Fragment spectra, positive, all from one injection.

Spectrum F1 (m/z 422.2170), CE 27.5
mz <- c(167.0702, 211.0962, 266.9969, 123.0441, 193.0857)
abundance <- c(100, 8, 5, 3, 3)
Tentative composition C22H32NO7+. Confidence 0.79.
Fragment ions: 211.0962 C11H15O4+; 167.0702 C9H11O3+

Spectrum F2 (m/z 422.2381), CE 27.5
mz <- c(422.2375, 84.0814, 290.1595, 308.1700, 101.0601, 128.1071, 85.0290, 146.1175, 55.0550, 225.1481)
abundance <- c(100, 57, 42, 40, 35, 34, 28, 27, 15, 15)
Tentative composition C19H36NO9+. Confidence 0.57.
Structure candidates for C19H32O9 [M+NH4]+, most likely first: CC1=CCC2(O)C(C)(CC(O)C(OC3OC(CO)C(O)C(O)C3O)C2(C)C)O1 0.14; Pisumionoside, CC(=O)C=CC1(O)C(C)(C)CC(OC2OC(CO)C(O)C(O)C2O)CC1(C)O 0.04; not listed 0.82
Fragment ions: 422.2375 C19H36NO9+ precursor; 308.1700 C13H26NO7+; 290.1595 C13H24NO6+; 225.1481 C13H21O3+; 146.1175 C7H16NO2+; 128.1071 C7H14NO+; 101.0601 C5H9O2+; 85.0290 C4H5O2+; 84.0814 C5H10N+; 55.0550 C4H7+

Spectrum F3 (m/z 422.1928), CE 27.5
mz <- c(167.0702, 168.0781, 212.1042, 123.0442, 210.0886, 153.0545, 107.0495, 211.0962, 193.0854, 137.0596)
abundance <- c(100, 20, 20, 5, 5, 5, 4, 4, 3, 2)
Tentative formulas, best first: C18H33NO8P+ (score 0.09, explains 97%). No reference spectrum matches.

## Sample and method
Study organism: Ormosia hosiei
Mass spectrometer: Q Exactive
Study: Reference metabolome of Ormosia hosiei, several tissues, redundant spectra removed
